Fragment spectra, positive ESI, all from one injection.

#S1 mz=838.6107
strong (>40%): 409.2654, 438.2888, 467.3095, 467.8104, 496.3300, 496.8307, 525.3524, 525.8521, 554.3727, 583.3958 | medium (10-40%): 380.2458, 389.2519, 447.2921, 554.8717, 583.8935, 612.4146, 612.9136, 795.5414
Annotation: Unknown. Eluted at 771 s.

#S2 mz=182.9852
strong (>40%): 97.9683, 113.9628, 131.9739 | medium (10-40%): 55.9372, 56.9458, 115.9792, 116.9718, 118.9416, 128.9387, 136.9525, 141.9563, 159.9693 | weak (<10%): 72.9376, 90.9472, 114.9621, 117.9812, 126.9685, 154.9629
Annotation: Reads as inorganic or metal-containing ion. Confidence 0.80. Eluted at 805 s.

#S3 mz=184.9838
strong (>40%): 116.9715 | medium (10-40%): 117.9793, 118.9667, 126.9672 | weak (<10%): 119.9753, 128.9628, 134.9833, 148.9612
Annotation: Reads as inorganic or metal-containing ion. Confidence 0.80. Eluted at 758 s.

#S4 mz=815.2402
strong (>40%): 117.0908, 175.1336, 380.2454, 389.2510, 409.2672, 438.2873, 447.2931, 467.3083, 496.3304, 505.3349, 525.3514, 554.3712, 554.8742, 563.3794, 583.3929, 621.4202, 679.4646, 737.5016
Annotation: Fragments with one fitting formula: 117.0908 C6H13O2+. Eluted at 746 s.

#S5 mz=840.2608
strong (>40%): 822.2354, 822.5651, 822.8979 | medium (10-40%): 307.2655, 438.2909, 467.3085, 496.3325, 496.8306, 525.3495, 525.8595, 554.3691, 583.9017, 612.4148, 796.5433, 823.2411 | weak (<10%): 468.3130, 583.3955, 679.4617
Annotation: No confident match or formula. Eluted at 758 s.

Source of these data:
Source given for the study: food metagenome
Instrument: maXis
Sample: method: C18 RP-UHPLC, Bruker maXis Impact Q-TOF, positive mode LC-MS/MS; material: food and beverage; extract: ethanol
Project: Global Foodomics dataset 3500
